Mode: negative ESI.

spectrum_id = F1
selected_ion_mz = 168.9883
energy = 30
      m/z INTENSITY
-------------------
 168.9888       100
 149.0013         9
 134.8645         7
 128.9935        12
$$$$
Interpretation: Likely inorganic or metal-containing ion. This scan alone may not settle the call. Retention time: 9.1 min.

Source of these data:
Organism: Homo sapiens
Mass spectrometer: Agilent 6545 QTOF
Run details: material: breast cancer cells; strain: MDA-MB-231; extract: 80% methanol; genotype: KDM2B knockdown (shKDM2B); chromatography: Reversed phase; Agilent InfityLab Poroshell 120 SB-C18 (100 x 2.1mm, 2.7um)
Data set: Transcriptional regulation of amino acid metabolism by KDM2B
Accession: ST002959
